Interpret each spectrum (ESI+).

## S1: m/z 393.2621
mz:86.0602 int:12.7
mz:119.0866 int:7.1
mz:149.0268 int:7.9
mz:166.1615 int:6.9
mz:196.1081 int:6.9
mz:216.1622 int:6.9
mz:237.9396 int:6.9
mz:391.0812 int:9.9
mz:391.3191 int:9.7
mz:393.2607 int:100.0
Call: Tentative composition C21H38NaO5+. A better scan would help confirm this. RT 6.9 min.

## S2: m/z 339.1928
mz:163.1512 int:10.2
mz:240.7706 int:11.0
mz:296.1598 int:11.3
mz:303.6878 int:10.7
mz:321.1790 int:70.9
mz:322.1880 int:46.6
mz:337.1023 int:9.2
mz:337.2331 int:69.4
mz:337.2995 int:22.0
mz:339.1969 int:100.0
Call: Unknown. RT 6.9 min.

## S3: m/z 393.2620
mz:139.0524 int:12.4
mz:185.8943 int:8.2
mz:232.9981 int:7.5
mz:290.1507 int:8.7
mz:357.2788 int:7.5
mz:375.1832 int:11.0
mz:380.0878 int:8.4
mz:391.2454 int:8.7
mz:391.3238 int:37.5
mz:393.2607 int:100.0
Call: Tentative composition C21H38NaO5+. A better scan would help confirm this. RT 6.9 min.

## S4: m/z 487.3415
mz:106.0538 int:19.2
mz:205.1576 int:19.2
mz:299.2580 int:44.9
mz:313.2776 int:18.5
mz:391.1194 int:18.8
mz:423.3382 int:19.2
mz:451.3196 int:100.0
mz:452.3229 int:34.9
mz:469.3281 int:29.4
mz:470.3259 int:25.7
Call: C30H47O5+; most likely C30H46O5 as [M+H]+. No structure assigned. RT 6.9 min.

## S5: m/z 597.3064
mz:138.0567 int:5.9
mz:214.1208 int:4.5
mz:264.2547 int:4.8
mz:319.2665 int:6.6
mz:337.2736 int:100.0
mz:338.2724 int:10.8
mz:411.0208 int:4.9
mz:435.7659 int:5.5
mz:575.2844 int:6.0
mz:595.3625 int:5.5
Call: Tentatively the lipid LPI 18:2 (C27H49O12P, [M+H]+). A better scan would help confirm this. RT 6.9 min.
Peaks: 337.2736 C21H37O3+

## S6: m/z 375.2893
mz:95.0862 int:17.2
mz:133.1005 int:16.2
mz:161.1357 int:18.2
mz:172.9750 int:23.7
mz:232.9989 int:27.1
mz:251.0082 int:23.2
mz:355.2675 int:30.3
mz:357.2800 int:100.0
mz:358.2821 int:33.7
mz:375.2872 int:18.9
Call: The ion is C24H39O3+. Much of the strong signal is not assigned to this ion. RT 6.9 min.

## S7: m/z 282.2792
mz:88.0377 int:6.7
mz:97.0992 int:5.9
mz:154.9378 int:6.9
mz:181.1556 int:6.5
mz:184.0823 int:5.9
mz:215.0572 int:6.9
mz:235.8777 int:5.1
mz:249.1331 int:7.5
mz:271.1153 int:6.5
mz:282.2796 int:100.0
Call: Tentative composition C18H36NO+. RT 6.9 min.

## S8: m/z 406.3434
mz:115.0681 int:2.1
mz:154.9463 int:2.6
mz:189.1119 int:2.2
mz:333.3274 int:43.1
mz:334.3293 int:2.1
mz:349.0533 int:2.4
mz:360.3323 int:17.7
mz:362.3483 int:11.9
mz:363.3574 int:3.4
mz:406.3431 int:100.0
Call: C24H44N3O2+; most likely C24H43N3O2 as [M+H]+. No structure assigned. A better scan would help confirm this. RT 6.9 min.
Peaks: 406.3431 C24H44N3O2+ (precursor) | 333.3274 C22H41N2+ loss of C2H3NO2

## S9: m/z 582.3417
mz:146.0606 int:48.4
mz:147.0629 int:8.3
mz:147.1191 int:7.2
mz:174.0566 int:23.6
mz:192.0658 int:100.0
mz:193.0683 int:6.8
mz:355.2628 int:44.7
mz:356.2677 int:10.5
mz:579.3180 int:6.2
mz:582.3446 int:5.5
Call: C34H48NO7+; most likely C34H47NO7 as [M+H]+. No structure assigned. A better scan would help confirm this. RT 6.9 min.
Peaks: 582.3446 C34H48NO7+ (precursor) | 355.2628 C24H35O2+ | 192.0658 C10H10NO3+ | 146.0606 C9H8NO+
Candidates for C34H47NO7 [M+H]+, with the chance of each: CC(CCC(=O)O)C1CCC2C3C(O)CC4CC(OC(=O)CC5C(=O)Nc6ccccc65)CCC4(C)C3CC(O)C12C (in silico) 13% | none of these 87%

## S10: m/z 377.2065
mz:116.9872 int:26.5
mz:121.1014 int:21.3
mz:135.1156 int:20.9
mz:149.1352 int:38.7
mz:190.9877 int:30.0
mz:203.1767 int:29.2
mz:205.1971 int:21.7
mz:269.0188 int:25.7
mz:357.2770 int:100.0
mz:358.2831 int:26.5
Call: Fragments with one fitting formula: 121.1014 C9H13+. RT 6.9 min.

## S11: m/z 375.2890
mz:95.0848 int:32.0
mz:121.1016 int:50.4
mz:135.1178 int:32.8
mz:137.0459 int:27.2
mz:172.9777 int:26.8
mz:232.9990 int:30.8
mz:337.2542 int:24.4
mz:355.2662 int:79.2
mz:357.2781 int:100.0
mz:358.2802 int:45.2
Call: The ion is C24H39O3+. Much of the strong signal is not assigned to this ion. RT 6.9 min.

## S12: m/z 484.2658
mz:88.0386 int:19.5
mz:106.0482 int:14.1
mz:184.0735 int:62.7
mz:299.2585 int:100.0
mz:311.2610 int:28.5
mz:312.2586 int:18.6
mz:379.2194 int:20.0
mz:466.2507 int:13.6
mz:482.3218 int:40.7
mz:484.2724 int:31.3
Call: Probably LPS 15:0, C21H42NO9P, as [M+H]+. A better scan would help confirm this. RT 6.9 min.
Peaks: 299.2585 C18H35O3+ loss of C3H8NO6P | 184.0735 C5H15NO4P+ | 88.0386 C3H6NO2+

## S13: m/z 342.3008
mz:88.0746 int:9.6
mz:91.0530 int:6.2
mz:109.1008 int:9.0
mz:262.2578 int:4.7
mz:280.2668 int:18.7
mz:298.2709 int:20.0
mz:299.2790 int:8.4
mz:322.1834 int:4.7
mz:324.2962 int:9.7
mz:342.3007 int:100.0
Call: Tentative composition C20H40NO3+. RT 6.9 min.

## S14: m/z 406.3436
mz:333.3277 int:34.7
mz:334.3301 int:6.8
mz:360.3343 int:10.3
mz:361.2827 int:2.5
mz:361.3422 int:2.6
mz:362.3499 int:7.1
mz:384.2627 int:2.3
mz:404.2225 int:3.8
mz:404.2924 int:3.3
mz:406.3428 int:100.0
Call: C24H44N3O2+; most likely C24H43N3O2 as [M+H]+. No structure assigned. A better scan would help confirm this. RT 7.0 min.
Peaks: 406.3428 C24H44N3O2+ (precursor) | 333.3277 C22H41N2+ loss of C2H3NO2

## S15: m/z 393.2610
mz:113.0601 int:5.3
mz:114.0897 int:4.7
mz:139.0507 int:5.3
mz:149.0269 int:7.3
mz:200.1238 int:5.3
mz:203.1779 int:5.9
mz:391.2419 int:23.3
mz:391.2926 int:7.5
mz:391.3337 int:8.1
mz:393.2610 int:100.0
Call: Tentative composition C21H38NaO5+. A better scan would help confirm this. RT 7.0 min.

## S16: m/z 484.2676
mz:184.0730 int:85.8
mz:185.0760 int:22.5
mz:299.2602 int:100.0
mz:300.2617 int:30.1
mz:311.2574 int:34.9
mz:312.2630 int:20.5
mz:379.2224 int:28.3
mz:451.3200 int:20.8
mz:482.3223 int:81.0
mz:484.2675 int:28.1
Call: Tentative composition C21H43NO9P+. RT 7.0 min.

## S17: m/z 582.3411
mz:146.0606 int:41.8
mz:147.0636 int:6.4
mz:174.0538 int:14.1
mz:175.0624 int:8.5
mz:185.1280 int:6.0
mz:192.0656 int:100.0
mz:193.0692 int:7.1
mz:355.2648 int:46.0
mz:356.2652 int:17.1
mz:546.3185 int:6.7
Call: C34H48NO7+; most likely C34H47NO7 as [M+H]+. No structure assigned. A better scan would help confirm this. RT 7.0 min.
Peaks: 546.3185 C34H44NO5+ loss of 2 H2O | 355.2648 C24H35O2+ | 192.0656 C10H10NO3+ | 146.0606 C9H8NO+
Candidates for C34H47NO7 [M+H]+, with the chance of each: CC(CCC(=O)O)C1CCC2C3C(O)CC4CC(OC(=O)CC5C(=O)Nc6ccccc65)CCC4(C)C3CC(O)C12C (in silico) 12% | none of these 88%

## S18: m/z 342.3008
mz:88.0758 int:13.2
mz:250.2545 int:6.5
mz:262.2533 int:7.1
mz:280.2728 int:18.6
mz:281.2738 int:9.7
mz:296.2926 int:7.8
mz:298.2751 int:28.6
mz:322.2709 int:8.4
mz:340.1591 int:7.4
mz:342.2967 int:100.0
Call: Fragments with one fitting formula: 88.0758 C4H10NO+. RT 7.0 min.

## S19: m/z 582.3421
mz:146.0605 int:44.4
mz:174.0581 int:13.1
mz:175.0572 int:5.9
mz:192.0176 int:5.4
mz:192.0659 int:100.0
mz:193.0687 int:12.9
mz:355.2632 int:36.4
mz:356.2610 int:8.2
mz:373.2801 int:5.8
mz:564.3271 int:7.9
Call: C34H48NO7+; most likely C34H47NO7 as [M+H]+. No structure assigned. A better scan would help confirm this. RT 7.0 min.
Peaks: 355.2632 C24H35O2+ | 192.0659 C10H10NO3+ | 146.0605 C9H8NO+
Candidates for C34H47NO7 [M+H]+, with the chance of each: CC(CCC(=O)O)C1CCC2C3C(O)CC4CC(OC(=O)CC5C(=O)Nc6ccccc65)CCC4(C)C3CC(O)C12C (in silico) 15% | none of these 85%

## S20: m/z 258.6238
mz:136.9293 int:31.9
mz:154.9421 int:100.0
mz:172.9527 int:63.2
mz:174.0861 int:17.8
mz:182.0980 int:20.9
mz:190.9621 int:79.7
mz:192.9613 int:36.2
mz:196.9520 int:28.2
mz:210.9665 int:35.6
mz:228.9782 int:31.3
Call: Reads as inorganic or metal-containing ion. RT 7.0 min.

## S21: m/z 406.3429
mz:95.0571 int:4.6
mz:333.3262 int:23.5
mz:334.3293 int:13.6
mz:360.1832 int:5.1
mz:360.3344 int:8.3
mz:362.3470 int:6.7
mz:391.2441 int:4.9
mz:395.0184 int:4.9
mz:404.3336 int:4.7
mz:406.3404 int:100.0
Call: The ion is C24H44N3O2+. A better scan would help confirm this. RT 7.0 min.

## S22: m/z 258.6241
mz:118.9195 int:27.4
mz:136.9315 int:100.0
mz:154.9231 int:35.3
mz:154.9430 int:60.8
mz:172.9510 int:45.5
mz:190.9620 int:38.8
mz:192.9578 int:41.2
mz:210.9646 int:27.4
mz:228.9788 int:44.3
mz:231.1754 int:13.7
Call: Reads as inorganic or metal-containing ion. RT 7.0 min.

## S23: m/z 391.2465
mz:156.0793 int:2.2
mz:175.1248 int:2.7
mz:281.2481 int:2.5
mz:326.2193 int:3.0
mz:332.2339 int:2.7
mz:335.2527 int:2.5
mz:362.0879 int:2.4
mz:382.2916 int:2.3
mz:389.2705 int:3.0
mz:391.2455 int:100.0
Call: Tentative composition C23H35O5+. A better scan would help confirm this. RT 7.0 min.

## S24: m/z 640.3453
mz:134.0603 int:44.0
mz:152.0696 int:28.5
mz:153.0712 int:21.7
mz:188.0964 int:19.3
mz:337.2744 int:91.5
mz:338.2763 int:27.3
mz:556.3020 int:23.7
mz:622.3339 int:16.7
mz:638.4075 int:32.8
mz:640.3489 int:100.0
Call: C29H55NO12P+; most likely C29H54NO12P as [M+H]+. No structure assigned. Likely class: Glycerophospholipids. RT 7.0 min.
Peaks: 640.3489 C29H55NO12P+ (precursor) | 622.3339 C29H53NO11P+ loss of H2O | 556.3020 C28H47NO8P+ loss of CH8O4 | 337.2744 C21H37O3+ | 152.0696 C8H10NO2+ | 134.0603 C8H8NO+
Candidates for C29H54NO12P [M+H]+, with the chance of each: Hexosyl LPE 18:2, CCCCCC=CCC=CCCCCCCCC(=O)OC(CO)COP(=O)(O)OCCNC1OC(CO)C(O)C(O)C1O 21% | CCCCCC=CCC=CCCCCCCCC(=O)OCC(O)COP(=O)(O)OCCNCC1(O)OCC(O)C(O)C1O 12% | CCCCCC=CCC=CCCCCCCCC(=O)OC(CO)COP(=O)(O)OCCNCC1(O)OCC(O)C(O)C1O 11% | none of these 56%

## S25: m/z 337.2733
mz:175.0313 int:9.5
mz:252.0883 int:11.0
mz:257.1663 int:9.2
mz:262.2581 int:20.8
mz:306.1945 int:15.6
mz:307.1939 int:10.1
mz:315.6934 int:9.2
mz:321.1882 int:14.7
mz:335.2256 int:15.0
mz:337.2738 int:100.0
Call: Tentative composition C21H37O3+. RT 7.0 min.

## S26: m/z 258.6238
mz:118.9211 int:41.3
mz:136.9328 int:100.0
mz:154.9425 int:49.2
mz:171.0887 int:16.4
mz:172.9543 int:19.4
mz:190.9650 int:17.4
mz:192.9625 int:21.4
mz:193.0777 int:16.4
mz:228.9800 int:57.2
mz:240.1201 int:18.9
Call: Reads as inorganic or metal-containing ion. A better scan would help confirm this. RT 7.0 min.

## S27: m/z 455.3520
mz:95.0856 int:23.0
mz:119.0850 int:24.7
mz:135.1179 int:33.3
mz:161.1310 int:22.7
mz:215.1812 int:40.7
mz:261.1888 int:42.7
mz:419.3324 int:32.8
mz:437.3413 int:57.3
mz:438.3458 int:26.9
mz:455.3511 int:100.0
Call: The ion is C30H47O3+. RT 7.0 min.

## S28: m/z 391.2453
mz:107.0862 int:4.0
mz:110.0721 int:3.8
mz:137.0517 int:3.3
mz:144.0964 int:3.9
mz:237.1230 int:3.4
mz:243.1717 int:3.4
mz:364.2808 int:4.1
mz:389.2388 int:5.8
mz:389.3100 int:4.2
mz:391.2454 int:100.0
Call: Tentative composition C23H35O5+. A better scan would help confirm this. RT 7.0 min.

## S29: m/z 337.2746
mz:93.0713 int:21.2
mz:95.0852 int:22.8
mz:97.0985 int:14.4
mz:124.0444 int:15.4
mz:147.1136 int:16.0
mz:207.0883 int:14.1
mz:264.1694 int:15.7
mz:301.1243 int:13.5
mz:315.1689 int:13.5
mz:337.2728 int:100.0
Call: Tentative composition C21H37O3+. RT 7.0 min.

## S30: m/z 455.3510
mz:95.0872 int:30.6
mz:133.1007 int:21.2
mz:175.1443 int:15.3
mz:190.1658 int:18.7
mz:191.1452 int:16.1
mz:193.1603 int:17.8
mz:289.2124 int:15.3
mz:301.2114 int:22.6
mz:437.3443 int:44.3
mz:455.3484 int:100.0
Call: Fragments with one fitting formula: 133.1007 C10H13+. RT 7.1 min.

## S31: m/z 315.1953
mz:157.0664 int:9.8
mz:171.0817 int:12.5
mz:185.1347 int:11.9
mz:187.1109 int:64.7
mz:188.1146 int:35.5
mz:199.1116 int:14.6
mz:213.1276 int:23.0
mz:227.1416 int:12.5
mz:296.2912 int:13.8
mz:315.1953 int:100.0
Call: Tentatively CC(C)c1ccc2c(c1)C(=O)CC1C(C)(C(=O)O)CCCC21C or a related isomer (C20H26O3, [M+H]+). RT 7.1 min.
Peaks: 315.1953 C20H27O3+ (precursor) | 213.1276 C15H17O+ loss of C5H10O2 | 199.1116 C14H15O+ loss of C6H12O2 | 187.1109 C13H15O+ loss of C7H12O2
Candidates for C20H26O3 [M+H]+, with the chance of each: CC(C)c1ccc2c(c1)C(=O)CC1C(C)(C(=O)O)CCCC21C 43% | none of these 57%

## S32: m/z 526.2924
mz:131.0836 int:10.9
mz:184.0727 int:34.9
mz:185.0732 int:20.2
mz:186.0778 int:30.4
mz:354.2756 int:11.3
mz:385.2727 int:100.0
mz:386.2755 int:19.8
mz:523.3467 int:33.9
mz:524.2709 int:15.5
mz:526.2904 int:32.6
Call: Tentative composition C27H45NO7P+. Likely class: Glycerophospholipids. A better scan would help confirm this. RT 7.1 min.
Peaks: 526.2904 C27H45NO7P+ (precursor) | 385.2727 C25H37O3+ loss of C2H8NO4P | 184.0727 C5H15NO4P+

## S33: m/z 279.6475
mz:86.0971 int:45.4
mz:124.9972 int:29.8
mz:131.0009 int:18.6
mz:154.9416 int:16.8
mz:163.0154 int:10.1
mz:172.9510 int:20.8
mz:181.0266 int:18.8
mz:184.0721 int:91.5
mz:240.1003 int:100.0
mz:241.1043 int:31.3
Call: No confident match or formula. RT 7.1 min.

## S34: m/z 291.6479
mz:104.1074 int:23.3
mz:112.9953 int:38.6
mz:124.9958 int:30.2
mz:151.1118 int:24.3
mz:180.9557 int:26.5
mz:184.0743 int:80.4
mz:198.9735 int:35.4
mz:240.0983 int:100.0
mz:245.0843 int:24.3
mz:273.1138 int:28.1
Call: No confident match or formula. RT 7.1 min.

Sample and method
Source: Mus musculus
Mass spectrometer: maXis
Preparation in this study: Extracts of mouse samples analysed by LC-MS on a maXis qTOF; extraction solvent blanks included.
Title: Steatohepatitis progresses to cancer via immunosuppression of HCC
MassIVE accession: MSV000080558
